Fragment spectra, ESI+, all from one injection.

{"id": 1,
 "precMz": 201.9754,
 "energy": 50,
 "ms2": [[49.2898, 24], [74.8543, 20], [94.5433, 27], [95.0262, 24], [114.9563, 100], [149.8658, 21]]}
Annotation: Likely inorganic or metal-containing ion. This scan alone may not settle the call. Estimated probability 0.78. tR 4.2 min.

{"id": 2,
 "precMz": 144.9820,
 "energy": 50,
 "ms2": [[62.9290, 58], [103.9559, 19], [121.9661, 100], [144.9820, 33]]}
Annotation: Likely inorganic or metal-containing ion. This scan alone may not settle the call. Estimated probability 0.78. tR 4.2 min.

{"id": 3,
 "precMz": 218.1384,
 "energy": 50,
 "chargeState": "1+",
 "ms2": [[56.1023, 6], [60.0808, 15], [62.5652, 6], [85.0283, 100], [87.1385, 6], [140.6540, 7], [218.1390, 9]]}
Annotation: The ion is C10H20NO4+. Estimated probability 1.00. tR 4.2 min.
Peak formulas, by exact mass: 60.0808: C3H10N+ (loss of C7H10O4) | 85.0283: C4H5O2+ (loss of C6H15NO2) | 218.1390: C10H20NO4+ precursor

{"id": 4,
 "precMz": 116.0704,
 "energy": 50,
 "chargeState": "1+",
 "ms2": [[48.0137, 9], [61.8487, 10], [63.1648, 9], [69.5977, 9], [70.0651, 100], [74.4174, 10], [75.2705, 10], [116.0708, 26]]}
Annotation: Likely formula C5H9NO2 ([M+H]+, ion C5H10NO2+). Likely class: Carboxylic acids and derivatives. This scan alone may not settle the call. Estimated probability 0.78. tR 4.2 min.
Peak formulas, by exact mass: 70.0651: C4H8N+ (loss of CH2O2) | 116.0708: C5H10NO2+ precursor
Possible structures for C5H9NO2 [M+H]+ (probability): Proline, O=C(O)C1CCCN1 (0.32) | other (0.68)

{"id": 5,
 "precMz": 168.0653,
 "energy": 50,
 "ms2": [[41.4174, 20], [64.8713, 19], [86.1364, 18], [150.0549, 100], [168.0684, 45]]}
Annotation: Likely formula C8H9NO3 ([M+H]+, ion C8H10NO3+). This scan alone may not settle the call. Estimated probability 0.84. tR 4.2 min.
Peak formulas, by exact mass: 150.0549: C8H8NO2+ (loss of H2O)
Possible structures for C8H9NO3 [M+H]+ (probability): Pyridoxal, Cc1ncc(CO)c(C=O)c1O (0.10) | other (0.90)

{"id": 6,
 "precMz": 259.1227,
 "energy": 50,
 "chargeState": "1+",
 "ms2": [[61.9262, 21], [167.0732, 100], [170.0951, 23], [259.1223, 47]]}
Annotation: Tentative composition C18H15N2+. This scan alone may not settle the call. Estimated probability 0.85. tR 4.2 min.
Peak formulas, by exact mass: 167.0732: C12H9N+• | 259.1223: C18H15N2+ precursor

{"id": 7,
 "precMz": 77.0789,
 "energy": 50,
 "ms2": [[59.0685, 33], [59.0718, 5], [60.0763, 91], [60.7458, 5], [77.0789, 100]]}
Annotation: The ion is C3H10NO+. The selected precursor is its M+1 isotope peak. tR 4.2 min.

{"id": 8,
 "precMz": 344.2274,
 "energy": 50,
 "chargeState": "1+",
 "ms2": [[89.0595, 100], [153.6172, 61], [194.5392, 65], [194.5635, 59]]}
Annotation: Tentative composition C14H34NO8+. This scan alone may not settle the call. Some main peaks are unassigned, so the spectrum may be mixed. tR 4.2 min.

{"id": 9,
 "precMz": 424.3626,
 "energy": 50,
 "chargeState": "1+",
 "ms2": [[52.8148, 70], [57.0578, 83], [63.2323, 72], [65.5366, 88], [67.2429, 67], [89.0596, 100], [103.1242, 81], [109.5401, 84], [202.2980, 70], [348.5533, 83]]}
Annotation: Tentative composition C22H50NO6+. This scan alone may not settle the call. Some main peaks are unassigned, so the spectrum may be mixed. tR 4.2 min.

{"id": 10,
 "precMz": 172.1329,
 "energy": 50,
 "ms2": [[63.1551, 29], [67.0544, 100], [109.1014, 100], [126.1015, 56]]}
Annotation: The ion is C9H18NO2+. Likely class: Carboxylic acids and derivatives. Estimated probability 1.00. tR 4.2 min.
Peak formulas, by exact mass: 67.0544: C5H7+ (loss of C4H11NO2) | 109.1014: C8H13+ (loss of CH5NO2)

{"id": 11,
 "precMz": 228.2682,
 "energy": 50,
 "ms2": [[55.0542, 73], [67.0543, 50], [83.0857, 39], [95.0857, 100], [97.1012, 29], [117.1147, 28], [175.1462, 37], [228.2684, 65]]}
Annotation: Tentative composition C15H34N+. The spectrum may be mixed. tR 4.2 min.

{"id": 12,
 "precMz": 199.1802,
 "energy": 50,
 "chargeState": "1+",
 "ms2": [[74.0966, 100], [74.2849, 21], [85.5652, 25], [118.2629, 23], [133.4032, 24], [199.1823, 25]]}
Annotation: Likely formula C11H22N2O ([M+H]+, ion C11H23N2O+). Likely class: Organic carbonic acids and derivatives. This scan alone may not settle the call. Estimated probability 0.89. tR 4.2 min.
Peak formulas, by exact mass: 74.0966: C4H12N+ (loss of C7H11NO) | 199.1823: C11H23N2O+ precursor
Possible structures for C11H22N2O [M+H]+ (probability): 3-cyclohexyl-1,1-diethylurea, CCN(CC)C(=O)NC1CCCCC1 (0.18) | other (0.82)

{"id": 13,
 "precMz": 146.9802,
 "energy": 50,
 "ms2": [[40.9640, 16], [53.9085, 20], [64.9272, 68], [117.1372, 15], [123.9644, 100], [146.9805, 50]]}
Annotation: Likely inorganic or metal-containing ion. Estimated probability 0.65. tR 4.2 min.

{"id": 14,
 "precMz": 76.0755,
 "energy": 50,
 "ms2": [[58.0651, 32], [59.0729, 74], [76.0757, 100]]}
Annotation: The ion is C3H10NO+. Likely class: Organonitrogen compounds. May be an in-source fragment. Estimated probability 1.00. tR 4.2 min.
Peak formulas, by exact mass: 58.0651: C3H8N+ (loss of H2O) | 76.0757: C3H10NO+ precursor

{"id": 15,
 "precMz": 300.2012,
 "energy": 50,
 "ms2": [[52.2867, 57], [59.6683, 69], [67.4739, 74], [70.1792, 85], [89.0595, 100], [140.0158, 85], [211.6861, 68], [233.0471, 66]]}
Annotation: Tentative composition C12H30NO7+. This scan alone may not settle the call. Some main peaks are unassigned, so the spectrum may be mixed. tR 4.2 min.

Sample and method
Species: Homo sapiens (uninfected)
Mass spectrometer: Thermo Orbitrap Exploris 240
Sample metadata: time: 12 h; health: uninfected; treatment: vehicle (DMSO); material: red blood cells; chromatography: HILIC; Atlantis Premier BEH Z-HILIC (100 x 2.1mm, 1.7um)
Title: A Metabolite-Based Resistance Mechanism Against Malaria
